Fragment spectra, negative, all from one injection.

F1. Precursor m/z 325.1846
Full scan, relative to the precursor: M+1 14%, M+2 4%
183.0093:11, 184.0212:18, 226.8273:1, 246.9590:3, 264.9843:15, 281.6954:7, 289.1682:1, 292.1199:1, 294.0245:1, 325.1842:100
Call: Ion C18H29O3S-, likely [M-H]- of C18H30O3S; structure open. tR 4.4 min. CE 20.

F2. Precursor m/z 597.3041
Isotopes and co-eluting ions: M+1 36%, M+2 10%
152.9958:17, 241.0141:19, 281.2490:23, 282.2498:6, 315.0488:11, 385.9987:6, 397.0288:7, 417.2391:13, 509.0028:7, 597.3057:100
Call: The ion is C27H50O12P-. tR 4.7 min. CE 20.

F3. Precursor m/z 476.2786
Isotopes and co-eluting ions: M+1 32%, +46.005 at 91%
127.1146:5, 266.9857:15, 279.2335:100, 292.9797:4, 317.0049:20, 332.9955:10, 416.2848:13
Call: Tentative composition C23H43NO7P-. tR 4.7 min. CE 20.

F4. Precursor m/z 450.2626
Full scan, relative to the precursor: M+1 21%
143.9477:21, 253.2169:100 <C16H29O2->, 253.3204:5, 326.9975:4, 329.9706:10
Call: Probably LPE 16:1, C21H42NO7P, as [M-H]-. tR 4.0 min. CE 20.

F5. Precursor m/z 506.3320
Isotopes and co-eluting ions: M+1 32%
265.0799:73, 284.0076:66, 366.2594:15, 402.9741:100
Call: Tentative composition C25H48NO9-. This ion alone may not settle the call. Some main peaks are unassigned, so the spectrum may be mixed. tR 3.3 min. CE 20.

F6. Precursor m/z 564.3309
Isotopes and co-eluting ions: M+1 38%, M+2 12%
168.0467:20, 171.0042:11, 173.0456:11 <C7H9O5->, 176.9969:14, 225.0686:7 <C11H14O3P->, 261.2232:9, 279.2333:100, 302.9852:8, 313.9973:6, 400.9794:8
Call: Probably LPC 18:2, C26H50NO7P, as [M+HCOO]-. tR 4.5 min. CE 40.

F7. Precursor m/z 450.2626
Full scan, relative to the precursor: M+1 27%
140.0104:11 <C2H7NO4P->, 253.2172:100 <C16H29O2->, 450.2591:6 <C21H41NO7P- precursor>
Call: Tentatively the lipid LPE 16:1 (C21H42NO7P, [M-H]-). tR 4.4 min. CE 20.

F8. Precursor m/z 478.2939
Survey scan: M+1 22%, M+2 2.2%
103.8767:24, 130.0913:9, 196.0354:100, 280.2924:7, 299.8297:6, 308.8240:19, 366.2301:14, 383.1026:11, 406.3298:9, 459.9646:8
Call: Tentative composition C23H45NO7P-. Some main peaks are unassigned, so the spectrum may be mixed. tR 4.4 min. CE 20.

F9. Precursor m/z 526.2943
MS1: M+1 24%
207.0059:11 <C6H8O6P->, 216.9872:15, 241.2172:6 <C15H29O2->, 285.2605:22, 329.2486:100 <C22H33O2->, 330.2434:6 <C21H32NO2->, 338.9819:8, 466.2871:6, 466.3194:9, 526.2884:8 <C27H45NO7P- precursor>
Call: Tentative composition C27H45NO7P-. The call may need more than this one scan. tR 4.8 min. CE 20.

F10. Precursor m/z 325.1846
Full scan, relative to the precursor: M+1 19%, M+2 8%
183.0116:23 <C8H7O3S->, 325.1845:100 <C18H29O3S- precursor>
Call: Ion C18H29O3S-, likely [M-H]- of C18H30O3S; structure open. Class: Benzene and substituted derivatives. tR 4.0 min. CE 20.
Structure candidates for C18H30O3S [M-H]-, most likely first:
Dodecylbenzenesulfonic acid, CCCCCCCCCCCCc1ccc(S(=O)(=O)O)cc1 (0.30)
4-dodecan-3-ylbenzenesulfonic acid, CCCCCCCCCC(CC)c1ccc(S(=O)(=O)O)cc1 (0.06)
2-dodecylbenzenesulfonic acid, CCCCCCCCCCCCc1ccccc1S(=O)(=O)O (0.06)
not listed (0.58)

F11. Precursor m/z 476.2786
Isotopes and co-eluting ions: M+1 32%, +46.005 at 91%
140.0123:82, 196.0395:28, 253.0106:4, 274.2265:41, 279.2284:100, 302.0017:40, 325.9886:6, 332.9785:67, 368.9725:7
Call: Tentative composition C23H43NO7P-. This scan alone may not settle the call. tR 4.7 min. CE 40.

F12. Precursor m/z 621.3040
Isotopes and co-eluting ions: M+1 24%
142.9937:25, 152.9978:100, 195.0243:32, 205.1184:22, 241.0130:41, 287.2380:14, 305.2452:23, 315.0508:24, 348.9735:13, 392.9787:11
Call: The ion is C29H50O12P-. Some main peaks are unassigned, so the spectrum may be mixed. tR 4.5 min. CE 40.

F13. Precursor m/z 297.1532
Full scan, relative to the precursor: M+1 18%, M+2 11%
119.0460:24, 182.9858:8, 183.0108:100 <C8H7O3S->, 184.0177:14
Call: Tentative composition C16H25O3S-. The call may need more than this one scan. tR 3.2 min. CE 40.

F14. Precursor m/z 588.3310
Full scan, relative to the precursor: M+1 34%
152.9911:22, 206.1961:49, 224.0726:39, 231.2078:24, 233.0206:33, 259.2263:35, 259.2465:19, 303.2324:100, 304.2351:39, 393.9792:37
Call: Probably LPC 20:4, C28H50NO7P, as [M+HCOO]-. tR 4.3 min. CE 40.

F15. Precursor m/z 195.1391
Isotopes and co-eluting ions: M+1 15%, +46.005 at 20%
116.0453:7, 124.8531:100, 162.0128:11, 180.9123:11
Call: Tentative composition C12H19O2-. Some main peaks are unassigned, so the spectrum may be mixed. tR 1.5 min. CE 40.

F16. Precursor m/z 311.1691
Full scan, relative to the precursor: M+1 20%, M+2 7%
119.0507:8 <C8H7O->, 170.0045:9, 183.0118:100 <C8H7O3S->, 184.0134:11
Call: [M-H]- of C17H28O3S; probably C11-LAS, CCCCCCC(CCCC)c1ccc(S(=O)(=O)O)cc1 or a near isomer. Class: Benzene and substituted derivatives. tR 3.8 min. CE 40.
Structure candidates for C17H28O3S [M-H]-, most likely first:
4-undecan-3-ylbenzenesulfonic acid, CCCCCCCCC(CC)c1ccc(S(=O)(=O)O)cc1 (0.10)
C11-LAS, CCCCCCC(CCCC)c1ccc(S(=O)(=O)O)cc1 (0.07)
4-undecan-4-ylbenzenesulfonic acid, CCCCCCCC(CCC)c1ccc(S(=O)(=O)O)cc1 (in silico) (0.04)
not listed (0.79)

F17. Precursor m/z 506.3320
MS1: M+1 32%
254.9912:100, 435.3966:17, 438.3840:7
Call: Tentative composition C25H48NO9-. This ion alone may not settle the call. tR 3.3 min. CE 40.

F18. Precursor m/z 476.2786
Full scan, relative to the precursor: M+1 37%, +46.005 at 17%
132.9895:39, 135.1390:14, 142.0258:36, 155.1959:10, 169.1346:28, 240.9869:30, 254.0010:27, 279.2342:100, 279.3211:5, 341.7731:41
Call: Tentative composition C23H43NO7P-. Some main peaks are unassigned, so the spectrum may be mixed. tR 4.5 min. CE 40.

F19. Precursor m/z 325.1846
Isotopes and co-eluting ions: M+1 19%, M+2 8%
183.0120:100 <C8H7O3S->, 317.8086:9
Call: Tentatively Dodecylbenzenesulfonic acid, CCCCCCCCCCCCc1ccc(S(=O)(=O)O)cc1 or a related isomer (C18H30O3S, [M-H]-). Class: Benzene and substituted derivatives. tR 4.0 min. CE 40.
Structure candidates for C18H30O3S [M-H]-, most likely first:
Dodecylbenzenesulfonic acid, CCCCCCCCCCCCc1ccc(S(=O)(=O)O)cc1 (0.52)
not listed (0.48)

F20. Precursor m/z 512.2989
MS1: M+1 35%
121.0638:11, 168.9925:10 <C6H4NO3P-•>, 226.9877:9, 227.2012:100 <C14H27O2->, 228.2093:22, 283.0211:13, 306.8880:29, 377.0586:5
Call: Tentatively the lipid LPC 14:0 (C22H46NO7P, [M+HCOO]-). tR 3.9 min. CE 40.

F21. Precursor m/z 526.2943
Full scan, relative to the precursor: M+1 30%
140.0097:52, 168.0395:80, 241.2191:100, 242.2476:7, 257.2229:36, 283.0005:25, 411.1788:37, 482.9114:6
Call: The ion is C27H45NO7P-. This scan alone may not settle the call. tR 4.6 min. CE 40.

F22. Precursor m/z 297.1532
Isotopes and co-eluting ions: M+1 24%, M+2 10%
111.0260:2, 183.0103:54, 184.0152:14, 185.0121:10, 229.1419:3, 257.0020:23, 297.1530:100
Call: The ion is C16H25O3S-. This scan alone may not settle the call. Some main peaks are unassigned, so the spectrum may be mixed. tR 3.5 min. CE 20.

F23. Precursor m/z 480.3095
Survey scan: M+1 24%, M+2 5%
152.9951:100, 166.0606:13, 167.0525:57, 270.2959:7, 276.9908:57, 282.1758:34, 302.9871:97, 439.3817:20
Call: Tentative composition C23H47NO7P-. Some main peaks are unassigned, so the spectrum may be mixed. tR 4.9 min. CE 40.

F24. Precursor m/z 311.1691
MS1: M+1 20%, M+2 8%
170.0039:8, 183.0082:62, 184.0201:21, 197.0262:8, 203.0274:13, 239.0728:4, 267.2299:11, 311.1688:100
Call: Tentative composition C17H27O3S-. The call may need more than this one scan. tR 3.5 min. CE 20.

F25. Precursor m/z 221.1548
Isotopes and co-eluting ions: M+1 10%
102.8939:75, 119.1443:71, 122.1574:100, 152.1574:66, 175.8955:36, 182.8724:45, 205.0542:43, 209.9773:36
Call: Tentative composition C14H21O2-. Some main peaks are unassigned, so the spectrum may be mixed. tR 1.6 min. CE 40.

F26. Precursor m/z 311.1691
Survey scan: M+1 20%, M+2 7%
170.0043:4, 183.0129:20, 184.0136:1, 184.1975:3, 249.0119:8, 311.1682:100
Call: The ion is C17H27O3S-. This scan alone may not settle the call. tR 3.8 min. CE 20.

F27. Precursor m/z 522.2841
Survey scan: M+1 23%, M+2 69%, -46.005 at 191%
152.9946:100 <C3H6O5P->, 251.0623:8, 258.9836:6, 272.0135:11
Call: Tentative composition C24H45NO9P-. Class: Glycerophospholipids. tR 4.6 min. CE 40.

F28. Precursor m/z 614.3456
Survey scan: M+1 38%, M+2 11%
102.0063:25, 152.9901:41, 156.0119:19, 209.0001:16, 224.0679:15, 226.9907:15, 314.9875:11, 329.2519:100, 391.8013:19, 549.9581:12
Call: Tentative composition C31H53NO9P-. tR 4.4 min. CE 40.

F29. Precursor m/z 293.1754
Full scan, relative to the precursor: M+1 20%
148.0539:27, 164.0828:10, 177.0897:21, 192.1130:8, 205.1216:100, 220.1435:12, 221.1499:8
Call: The ion is C17H25O4-. tR 1.6 min. CE 40.

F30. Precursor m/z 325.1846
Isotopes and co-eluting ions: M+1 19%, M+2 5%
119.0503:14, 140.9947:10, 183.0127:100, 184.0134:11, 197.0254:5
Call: The ion is C18H29O3S-. This scan alone may not settle the call. tR 4.2 min. CE 40.

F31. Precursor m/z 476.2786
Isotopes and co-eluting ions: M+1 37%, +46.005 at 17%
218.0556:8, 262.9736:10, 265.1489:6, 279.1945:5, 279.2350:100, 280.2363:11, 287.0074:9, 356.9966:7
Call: Tentative composition C23H43NO7P-. This scan alone may not settle the call. tR 4.5 min. CE 20.

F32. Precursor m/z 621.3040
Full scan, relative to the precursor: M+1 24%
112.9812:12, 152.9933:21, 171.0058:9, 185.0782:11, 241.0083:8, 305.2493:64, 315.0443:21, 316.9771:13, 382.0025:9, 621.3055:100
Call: The ion is C29H50O12P-. tR 4.5 min. CE 20.

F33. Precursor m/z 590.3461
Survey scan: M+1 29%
135.0058:10, 224.0708:11 <C14H10NO2->, 257.0094:8, 305.2488:100, 306.2569:7, 380.0409:8, 405.0238:9, 408.9687:6, 466.9657:6, 530.3278:26
Call: Probably LPC 20:3, C28H52NO7P, as [M+HCOO]-. This scan alone may not settle the call. tR 4.7 min. CE 20.

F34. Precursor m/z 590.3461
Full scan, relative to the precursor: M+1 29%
112.9841:14, 152.9944:12 <C3H6O5P->, 224.0660:6, 233.2231:8, 303.0042:6, 305.2491:100, 330.9965:9
Call: Probably LPC 20:3, C28H52NO7P, as [M+HCOO]-. tR 4.7 min. CE 40.

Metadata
Acquired on: Agilent 6560 Ion Mobility
Method: negative mode, DDA, reversed phase lipidomics
Run type: pooled QC
Sample metadata: material: Kidney; chromatography: Reversed phase; Thermo Hypersil GOLD aQ (100 x 2.1mm,1.9um)
Data set: Hypertonic stress promotes intracellular lipid accumulation via glutamine anaplerosis
